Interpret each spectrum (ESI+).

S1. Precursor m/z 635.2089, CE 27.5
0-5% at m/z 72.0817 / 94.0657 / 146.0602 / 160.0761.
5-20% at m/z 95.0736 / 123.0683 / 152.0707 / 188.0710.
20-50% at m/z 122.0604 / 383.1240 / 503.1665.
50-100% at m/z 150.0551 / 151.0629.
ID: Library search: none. Formula candidates: C29H35N2O14+ 0.47. Mass differences fit C5H8O4 to 503.1665. Low-mass fragments fit 152.0707 C8H10NO2+, 122.0604 C7H8NO+.

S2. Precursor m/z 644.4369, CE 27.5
5-20% at m/z 67.0551 [C5H7+] / 71.0863 [C5H11+] / 81.0342 [C5H5O+] / 95.0862 [C7H11+] / 127.0391 [C6H7O3+] / 145.1011 [C11H13+] / 401.2902 [C22H41O6+].
20-50% at m/z 57.0708 [C4H9+] / 85.0655 [C5H9O+] / 131.0858 [C10H11+] / 149.0963 [C10H13O+] / 191.1068 [C12H15O2+].
50-100% at m/z 209.1174 [C12H17O3+] / 227.1279 [C12H19O4+].
ID: Tentative composition C34H62NO10+.

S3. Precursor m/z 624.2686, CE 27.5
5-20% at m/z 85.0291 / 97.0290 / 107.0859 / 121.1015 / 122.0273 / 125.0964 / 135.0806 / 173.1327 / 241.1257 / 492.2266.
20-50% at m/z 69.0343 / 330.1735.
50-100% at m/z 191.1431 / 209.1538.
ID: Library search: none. No confident formula. Mass differences fit C5H8O4 to 492.2266. Low-mass fragments fit 173.1327 C13H17+, 135.0806 C9H11O+, 125.0964 C8H13O+, 121.1015 C9H13+, 107.0859 C8H11+, 97.0290 C5H5O2+, 85.0291 C4H5O2+.

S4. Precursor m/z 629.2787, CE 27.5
0-5% at m/z 70.0656 / 86.0965 / 91.0544 / 161.0291 / 167.0704 [C9H11O3+] / 177.0542 / 181.0503 / 203.0526 [C6H12NaO6+] / 314.0978 / 431.2012 / 467.2260 [C22H36NaO9+].
5-20% at m/z 451.2304 [C22H36NaO8+].
20-50% at m/z 449.2150 [C22H34NaO8+].
50-100% at m/z 629.2784 [precursor].
ID: Tentative composition C28H46NaO14+.

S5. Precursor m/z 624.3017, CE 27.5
5-20% at m/z 93.0705 [C7H9+] / 95.0861 [C7H11+] / 107.0859 [C8H11+] / 123.0443 [C7H7O2+] / 133.1012 [C10H13+] / 161.1329 [C12H17+] / 291.1958 [C18H27O3+].
20-50% at m/z 81.0707 [C6H9+] / 105.0704 [C8H9+] / 189.1640 [C14H21+] / 217.1590 [C15H21O+].
50-100% at m/z 105.0340 [C7H5O+] / 119.0859 [C9H11+] / 179.0705 [C10H11O3+].
ID: Tentative composition C31H46NO12+.

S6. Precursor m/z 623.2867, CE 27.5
0-5% at m/z 419.2293 [C21H31N4O5+] / 431.1880 [C28H23N4O+] / 445.1996 [C26H27N3O4+•] / 446.2108 / 447.2202 / 460.2273 [C32H30NO2+] / 518.2307 [C29H32N3O6+].
5-20% at m/z 433.2041 [C28H25N4O+] / 458.2098 / 459.2183 / 533.2553 [C33H33N4O3+] / 563.2657 [C34H35N4O4+] / 605.2770 [C36H37N4O5+].
50-100% at m/z 623.2868 [precursor].
ID: Tentative composition C36H39N4O6+.

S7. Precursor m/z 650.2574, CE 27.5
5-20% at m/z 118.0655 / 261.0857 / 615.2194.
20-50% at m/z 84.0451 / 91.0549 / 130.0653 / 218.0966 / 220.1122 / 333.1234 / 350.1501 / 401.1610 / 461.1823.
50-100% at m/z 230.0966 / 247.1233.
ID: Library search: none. Formula candidates: C30H40N3O13+ 0.18. Low-mass fragments fit 130.0653 C9H8N+, 118.0655 C8H8N+, 91.0549 C7H7+, 84.0451 C4H6NO+. Commonly read as 130.0653 (indole methylene), 91.0549 (benzyl or tropylium), 84.0451 (glutamate or glutamine fragment), though other structures fit.

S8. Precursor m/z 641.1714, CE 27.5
0-5% at m/z 69.0343 / 97.0289 / 127.0392 / 145.0496 / 229.0499 / 257.0447 / 274.0472 / 285.0396 [C15H9O6+] / 479.1183 [C22H23O12+].
5-20% at m/z 85.0291 [C4H5O2+] / 153.0183 [C7H5O4+] / 302.0423 [C15H10O7+•].
50-100% at m/z 317.0656 [C16H13O7+].
ID: Likely formula C28H32O17 ([M+H]+, ion C28H33O17+).
Candidates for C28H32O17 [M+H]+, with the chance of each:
- Isorhamnetin 3-gentiobioside, COc1cc(-c2oc3cc(O)cc(O)c3c(=O)c2OC2OC(COC3OC(CO)C(O)C(O)C3O)C(O)C(O)C2O)ccc1O (30%)
- Isorhamnetin 3-sophoroside, COc1cc(-c2oc3cc(O)cc(O)c3c(=O)c2OC2OC(CO)C(O)C(O)C2OC2OC(CO)C(O)C(O)C2O)ccc1O (9%)
- RH-Mpap, COc1cc(O)c2c(=O)c(OC3OC(CO)C(O)C(O)C3OC3OC(CO)C(O)C(O)C3O)c(-c3ccc(O)c(O)c3)oc2c1 (3%)
- other (58%)

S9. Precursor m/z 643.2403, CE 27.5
5-20% at m/z 425.1625 [C25H21N4O3+] / 426.1692 / 439.1373 [C22H21N3O7+•] / 453.1536 [C23H23N3O7+•] / 468.1800 / 469.1889 [C27H25N4O4+] / 481.1486 [C24H23N3O8+•] / 496.1726 [C25H26N3O8+] / 615.2450 [C33H35N4O8+].
20-50% at m/z 441.1933 [C26H25N4O3+] / 467.1722 / 555.2245 [C31H31N4O6+].
50-100% at m/z 583.2195 [C32H31N4O7+] / 643.2399 [precursor].
ID: Likely formula C34H34N4O9 ([M+H]+, ion C34H35N4O9+).

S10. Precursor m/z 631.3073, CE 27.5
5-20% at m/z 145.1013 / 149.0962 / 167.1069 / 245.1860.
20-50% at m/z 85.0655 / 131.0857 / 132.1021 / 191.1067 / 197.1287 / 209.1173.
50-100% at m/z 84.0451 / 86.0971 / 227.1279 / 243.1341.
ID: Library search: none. Formula candidates: C29H47N2O13+ 0.27. Low-mass fragments fit 149.0962 C10H13O+, 145.1013 C11H13+, 132.1021 C6H14NO2+, 131.0857 C10H11+, 86.0971 C5H12N+, 85.0655 C5H9O+, 84.0451 C4H6NO+. Commonly read as 86.0971 (leucine or isoleucine immonium), 84.0451 (glutamate or glutamine fragment), though other structures fit.

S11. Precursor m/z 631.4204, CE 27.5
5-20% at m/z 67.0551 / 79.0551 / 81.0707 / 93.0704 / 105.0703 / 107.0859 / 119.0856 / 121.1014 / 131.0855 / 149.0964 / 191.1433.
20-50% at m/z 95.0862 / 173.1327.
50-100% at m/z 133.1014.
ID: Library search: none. Formula candidates: C37H59O8+ 0.81. If right, neutral C37H58O8, [M+H]+. Under C37H59O8+: fragments: 191.1433 C13H19O+, 173.1327 C13H17+, 149.0964 C10H13O+, 133.1014 C10H13+, 131.0855 C10H11+, 121.1014 C9H13+, 119.0856 C9H11+, 107.0859 C8H11+, 105.0703 C8H9+, 95.0862 C7H11+, 93.0704 C7H9+, 81.0707 C6H9+, 79.0551 C6H7+, 67.0551 C5H7+.

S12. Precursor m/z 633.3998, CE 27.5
5-20% at m/z 81.0706 [C6H9+] / 93.0704 [C7H9+] / 133.1014 [C10H13+] / 135.1171 [C10H15+].
20-50% at m/z 95.0861 [C7H11+] / 107.0860 [C8H11+] / 109.1016 [C8H13+] / 119.0859 [C9H11+] / 121.1015 [C9H13+] / 189.1639 [C14H21+] / 249.1851 [C16H25O2+] / 439.3575 [C30H47O2+].
50-100% at m/z 191.1796 [C14H23+] / 203.1797 [C15H23+].
ID: Tentatively Calenduloside E, CC1(C)CCC2(C(=O)O)CCC3(C)C(=CCC4C5(C)CCC(OC6OC(C(=O)O)C(O)C(O)C6O)C(C)(C)C5CCC43C)C2C1 or a related isomer (C36H56O9, [M+H]+).
Candidates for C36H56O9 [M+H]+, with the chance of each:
- Calenduloside E, CC1(C)CCC2(C(=O)O)CCC3(C)C(=CCC4C5(C)CCC(OC6OC(C(=O)O)C(O)C(O)C6O)C(C)(C)C5CCC43C)C2C1 (59%)
- CC1CCC2(C(=O)O)CCC3(C)C(=CCC4C5(C)CCC(OC(=O)C(O)C(O)C(O)C(O)C=O)C(C)(C)C5CCC43C)C2C1C (17%)
- other (24%)

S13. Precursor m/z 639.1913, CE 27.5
0-5% at m/z 129.0549 / 139.0391 / 287.0549 [C15H11O6+] / 316.0575.
5-20% at m/z 71.0500 [C4H7O+] / 85.0291 [C4H5O2+] / 315.0499 [C16H11O7+].
50-100% at m/z 331.0812 [C17H15O7+].
ID: Likely formula C29H34O16 ([M+H]+, ion C29H35O16+). Likely class: Flavonoids.
Candidates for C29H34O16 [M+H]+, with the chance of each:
- Rhamnazin 3-rutinoside, COc1cc(O)c2c(=O)c(OC3OC(COC4OC(C)C(O)C(O)C4O)C(O)C(O)C3O)c(-c3ccc(O)c(OC)c3)oc2c1 (8%)
- Ombuoside, COc1cc(O)c2c(=O)c(OC3OC(COC4OC(C)C(O)C(O)C4O)C(O)C(O)C3O)c(-c3ccc(OC)c(O)c3)oc2c1 (3%)
- other (89%)

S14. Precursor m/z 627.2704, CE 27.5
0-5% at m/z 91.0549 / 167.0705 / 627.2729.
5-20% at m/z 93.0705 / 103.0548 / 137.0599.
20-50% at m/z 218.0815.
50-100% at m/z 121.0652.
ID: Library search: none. Formula candidates: C36H39N2O8+ 0.34. Low-mass fragments fit 121.0652 C8H9O+, 103.0548 C8H7+, 93.0705 C7H9+.

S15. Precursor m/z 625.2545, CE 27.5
5-20% at m/z 91.0549 [C7H7+] / 93.0705 [C7H9+] / 103.0547 [C8H7+] / 137.0600 [C8H9O2+] / 237.0913 [C16H13O2+] / 265.0861 [C17H13O3+] / 272.1284 [C16H18NO3+] / 323.0920 [C19H15O5+] / 325.1071 [C19H17O5+] / 351.0862 [C20H15O6+] / 462.1914 [C27H28NO6+].
20-50% at m/z 201.0543 [C12H9O3+].
50-100% at m/z 121.0651 [C8H9O+] / 488.1710 [C28H26NO7+].
ID: Tentatively Cannabisin D, COc1cc(C2c3cc(O)c(OC)cc3C=C(C(=O)NCCc3ccc(O)cc3)C2C(=O)NCCc2ccc(O)cc2)ccc1O or a related isomer (C36H36N2O8, [M+H]+).
Candidates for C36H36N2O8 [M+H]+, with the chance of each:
- Cannabisin D, COc1cc(C2c3cc(O)c(OC)cc3C=C(C(=O)NCCc3ccc(O)cc3)C2C(=O)NCCc2ccc(O)cc2)ccc1O (32%)
- COc1cc(C2c3cc(O)c(OC)cc3C(=CC(=O)NCCc3ccc(O)cc3)C2C(=O)NCCc2ccc(O)cc2)ccc1O (8%)
- Grossamide or its isomer, COc1cc(C2Oc3c(OC)cc(C=CC(=O)NCCc4ccc(O)cc4)cc3C2C(=O)NCCc2ccc(O)cc2)ccc1O (6%)
- Heliotropamide, COc1cc(C=C2C(=O)N(CCc3ccc(O)cc3)C(c3ccc(O)c(OC)c3)C2C(=O)NCCc2ccc(O)cc2)ccc1O (3%)
- COc1cc(C=C(C(=O)NCCc2ccc(O)cc2)C(=Cc2ccc(O)c(OC)c2)C(=O)NCCc2ccc(O)cc2)ccc1O (3%)
- other (48%)

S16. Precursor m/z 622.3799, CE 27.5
5-20% at m/z 93.0704 [C7H9+] / 145.0495 [C6H9O4+].
20-50% at m/z 67.0551 [C5H7+] / 69.0343 [C4H5O+] / 81.0343 [C5H5O+] / 85.0292 [C4H5O2+] / 95.0861 [C7H11+] / 97.0289 [C5H5O2+] / 109.0288 [C6H5O2+] / 263.2371 [C18H31O+] / 425.2901 [C24H41O6+].
50-100% at m/z 81.0706 [C6H9+] / 99.0446 [C5H7O2+] / 127.0391 [C6H7O3+].
ID: Tentatively CCCCCC=CCC=CCCCCCCCC(=O)OCC1OC(OC2OC(CO)C(O)C(O)C2O)C(O)C(O)C1O or a related isomer (C30H52O12, [M+NH4]+).
Candidates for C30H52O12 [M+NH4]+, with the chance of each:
- CCCCCC=CCC=CCCCCCCCC(=O)OCC1(OC2OC(CO)C(O)C(O)C2O)OC(CO)C(O)C1O (6%)
- CCCCCC=CCC=CCCCCCCCC(=O)OCC1OC(OC2(CO)OC(CO)C(O)C2O)C(O)C(O)C1O (6%)
- CCCCCC=CCC=CCCCCCCCC(=O)OCC1OC(CO)(OC2OC(CO)C(O)C(O)C2O)C(O)C1O (3%)
- CCCCCC=CCC=CCCCCCCCC(=O)OCC1OC(OC2OC(CO)C(O)C(O)C2O)C(O)C(O)C1O (3%)
- other (82%)

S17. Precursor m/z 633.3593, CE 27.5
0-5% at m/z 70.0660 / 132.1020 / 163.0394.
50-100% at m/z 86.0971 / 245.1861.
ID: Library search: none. Formula candidates: C30H53N2O12+ 0.25. Low-mass fragments fit 86.0971 C5H12N+. Commonly read as 86.0971 (leucine or isoleucine immonium), though other structures fit.

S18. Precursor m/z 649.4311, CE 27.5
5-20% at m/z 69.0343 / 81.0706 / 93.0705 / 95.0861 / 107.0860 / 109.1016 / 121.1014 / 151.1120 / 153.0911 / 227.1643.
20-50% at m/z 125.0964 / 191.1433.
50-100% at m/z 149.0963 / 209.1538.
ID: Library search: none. Formula candidates: C37H61O9+ 0.79. If right, neutral C37H60O9, [M+H]+. Under C37H61O9+: main product ions: 227.1643 C13H23O3+, 209.1538 C13H21O2+, 191.1433 C13H19O+, 153.0911 C9H13O2+, 151.1120 C10H15O+, 149.0963 C10H13O+, 125.0964 C8H13O+, 121.1014 C9H13+, 109.1016 C8H13+, 107.0860 C8H11+, 95.0861 C7H11+, 93.0705 C7H9+, 81.0706 C6H9+, 69.0343 C4H5O+.

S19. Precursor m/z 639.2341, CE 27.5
5-20% at m/z 91.0549 [C7H7+] / 107.0497 [C7H7O+] / 137.0599 [C8H9O2+] / 145.0650 [C10H9O+] / 175.0392 [C10H7O3+] / 177.0550 [C10H9O3+] / 265.0500 [C16H9O4+] / 293.0448 [C17H9O5+] / 323.0918 [C19H15O5+] / 325.1075 [C19H17O5+].
20-50% at m/z 486.1557 [C28H24NO7+] / 504.1658 [C28H26NO8+].
50-100% at m/z 308.0680 [C18H12O5+•] / 351.0867 [C20H15O6+].
ID: Likely formula C36H34N2O9 ([M+H]+, ion C36H35N2O9+).
Candidates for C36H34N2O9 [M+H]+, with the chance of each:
- COc1cc(C2Oc3c(OC)cc(C=CC(=O)NC=Cc4ccc(O)cc4)cc3C2C(=O)NCC(O)c2ccc(O)cc2)ccc1O (in silico) (7%)
- COc1cc(C=C(Oc2ccc(C=CC(=O)NC=Cc3ccc(O)cc3)cc2OC)C(=O)NCC(O)c2ccc(O)cc2)ccc1O (in silico) (5%)
- other (88%)

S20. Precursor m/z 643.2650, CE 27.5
5-20% at m/z 93.0705 [C7H9+] / 103.0548 [C8H7+] / 137.0599 [C8H9O2+] / 149.0599 [C9H9O2+] / 175.0390 [C10H7O3+].
20-50% at m/z 91.0549 [C7H7+] / 145.0286 [C9H5O2+] / 167.0706 [C9H11O3+] / 177.0549 [C10H9O3+] / 201.0547 [C12H9O3+] / 325.1071 [C19H17O5+].
50-100% at m/z 121.0651 [C8H9O+] / 133.0287 [C8H5O2+] / 462.1914 [C27H28NO6+].
ID: [M+H]+ of C36H38N2O9; best candidate, uncertain: Cannabisin E, COc1cc(C(O)C(Oc2ccc(C=CC(=O)NCCc3ccc(O)cc3)cc2OC)C(=O)NCCc2ccc(O)cc2)ccc1O.
Candidates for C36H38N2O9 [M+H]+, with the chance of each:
- Cannabisin E, COc1cc(C(O)C(Oc2ccc(C=CC(=O)NCCc3ccc(O)cc3)cc2OC)C(=O)NCCc2ccc(O)cc2)ccc1O (57%)
- COc1cc(C=CC(=O)NCCc2ccc(O)cc2)cc(OC(C(=O)NCCc2ccc(O)cc2)C(O)c2ccc(O)c(OC)c2)c1 (11%)
- other (32%)

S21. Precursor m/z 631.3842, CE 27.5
20-50% at m/z 109.1015 [C8H13+] / 121.1014 [C9H13+] / 247.1694 [C16H23O2+].
50-100% at m/z 95.0861 [C7H11+] / 107.0860 [C8H11+] / 119.0858 [C9H11+] / 133.1013 [C10H13+] / 145.1012 [C11H13+] / 187.1482 [C14H19+] / 189.1638 [C14H21+] / 191.1795 [C14H23+] / 201.1638 [C15H21+] / 203.1796 [C15H23+] / 437.3421 [C30H45O2+].
ID: Tentatively CC1(C)CC(O)C2(C(=O)O)CCC3(C)C(=CCC4C5(C)CCC(OC6OC(C(=O)O)C(O)C(O)C6O)C(C)(C)C5CCC43C)C2C1 or a related isomer (C36H56O10, [M+H-H2O]+).

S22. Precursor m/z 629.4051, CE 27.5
20-50% at m/z 91.0548 [C7H7+] / 107.0861 [C8H11+] / 131.0857 [C10H11+] / 145.1011 [C11H13+] / 189.1272 [C13H17O+].
50-100% at m/z 67.0551 [C5H7+] / 81.0706 [C6H9+] / 93.0704 [C7H9+] / 95.0861 [C7H11+] / 105.0704 [C8H9+] / 119.0858 [C9H11+] / 207.1380 [C13H19O2+] / 547.3268 [C31H47O8+] / 629.4042 [precursor].
ID: Tentative composition C37H57O8+.

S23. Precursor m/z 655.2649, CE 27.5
5-20% at m/z 119.0495 [C8H7O+] / 235.0754 [C16H11O2+] / 263.0706 [C17H11O3+] / 265.0843 / 282.0887 [C17H14O4+•].
20-50% at m/z 91.0549 [C7H7+] / 394.1289 [C22H20NO6+] / 460.1758 [C27H26NO6+] / 488.1707 [C28H26NO7+] / 518.1816 [C29H28NO8+].
50-100% at m/z 121.0651 [C8H9O+] / 151.0755 [C9H11O2+] / 201.0536 / 323.0916 [C19H15O5+].
ID: Likely formula C37H38N2O9 ([M+H]+, ion C37H39N2O9+).

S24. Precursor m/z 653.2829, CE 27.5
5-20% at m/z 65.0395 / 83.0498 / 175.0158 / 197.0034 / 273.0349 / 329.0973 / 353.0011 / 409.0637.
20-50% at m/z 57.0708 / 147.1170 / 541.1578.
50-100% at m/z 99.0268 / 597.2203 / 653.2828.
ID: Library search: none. No confident formula. Mass differences fit C4H8 to 597.2203. Low-mass fragments fit 147.1170 C11H15+, 83.0498 C5H7O+.

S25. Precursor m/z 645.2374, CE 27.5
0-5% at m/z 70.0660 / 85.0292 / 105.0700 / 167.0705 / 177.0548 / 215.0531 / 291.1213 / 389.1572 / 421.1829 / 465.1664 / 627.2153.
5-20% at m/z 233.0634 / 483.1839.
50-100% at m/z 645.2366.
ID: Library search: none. No confident formula. Mass differences fit C6H10O5 to 483.1839. Low-mass fragments fit 105.0700 C8H9+.

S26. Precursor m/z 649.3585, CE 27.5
5-20% at m/z 67.0551 [C5H7+] / 69.0343 [C4H5O+] / 81.0706 [C6H9+] / 97.0290 [C5H5O2+] / 105.0704 [C8H9+] / 151.1118 [C10H15O+] / 283.1696 [C19H23O2+] / 469.2953 [C29H41O5+].
20-50% at m/z 85.0291 [C4H5O2+] / 95.0861 [C7H11+] / 123.0807 [C8H11O+] / 451.2845 [C29H39O4+] / 487.3056 [C29H43O6+].
50-100% at m/z 301.1798 [C19H25O3+].
ID: Likely formula C35H56O13 ([M+H-2H2O]+, ion C35H53O11+).

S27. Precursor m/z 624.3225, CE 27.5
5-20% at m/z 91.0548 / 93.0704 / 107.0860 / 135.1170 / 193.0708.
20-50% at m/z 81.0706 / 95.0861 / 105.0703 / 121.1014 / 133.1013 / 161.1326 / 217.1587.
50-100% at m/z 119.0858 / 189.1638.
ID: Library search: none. Formula candidates: C28H50NO14+ 0.86. If right, neutral C28H46O14, [M+NH4]+. Under C28H50NO14+: peaks explained: 217.1587 C15H21O+, 193.0708 C7H13O6+, 189.1638 C14H21+, 161.1326 C12H17+, 135.1170 C10H15+, 133.1013 C10H13+, 121.1014 C9H13+, 119.0858 C9H11+, 107.0860 C8H11+, 105.0703 C8H9+, 95.0861 C7H11+, 93.0704 C7H9+, 91.0548 C7H7+, 81.0706 C6H9+.

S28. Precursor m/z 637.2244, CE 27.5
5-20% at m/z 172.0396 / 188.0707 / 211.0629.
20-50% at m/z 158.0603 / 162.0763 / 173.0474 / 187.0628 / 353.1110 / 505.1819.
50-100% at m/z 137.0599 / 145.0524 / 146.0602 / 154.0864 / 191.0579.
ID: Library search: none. Formula candidates: C29H37N2O14+ 0.56. Under C29H37N2O14+: fragment formulas: 505.1819 C24H29N2O10+, 188.0707 C11H10NO2+, 172.0396 C10H6NO2+, 162.0763 C6H12NO4+, 158.0603 C10H8NO+, 154.0864 C8H12NO2+, 146.0602 C9H8NO+, 137.0599 C8H9O2+. Mass differences fit C5H8O4 to 505.1819.

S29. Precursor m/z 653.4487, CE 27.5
0-5% at m/z 72.0816 / 146.1177 / 154.1592 / 454.3293.
5-20% at m/z 58.0660 [C3H8N+] / 228.1596 [C12H22NO3+] / 285.2173 [C15H29N2O3+] / 313.2483 [C17H33N2O3+] / 341.2438 [C18H33N2O4+] / 472.3387 [C24H46N3O6+] / 653.4489 [precursor].
20-50% at m/z 86.0971 [C5H12N+] / 625.4535 [C33H61N4O7+].
50-100% at m/z 100.1126 [C6H14N+].
ID: Tentatively Sporidesmolide II, CCC(C)C1N=C(O)C(C(C)C)OC(=O)C(CC(C)C)N(C)C(=O)C(C(C)C)N=C(O)C(C(C)C)OC(=O)C(CC(C)C)N=C1O or a related isomer (C34H60N4O8, [M+H]+).
Candidates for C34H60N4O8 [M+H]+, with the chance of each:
- Sporidesmolide II, CCC(C)C1N=C(O)C(C(C)C)OC(=O)C(CC(C)C)N(C)C(=O)C(C(C)C)N=C(O)C(C(C)C)OC(=O)C(CC(C)C)N=C1O (61%)
- CC(C)CC1NC(=O)C(C(C)C)NC(=O)C(C(C)C)OC(=O)C(CC(C)C)N(C)C(=O)C(C(C)C)NC(=O)C(CC(C)C)OC1=O (8%)
- other (31%)

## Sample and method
Study organism: Bassia scoparia
Acquired on: Q Exactive
Data set: Reference metabolome of Bassia scoparia, several tissues, redundant spectra removed
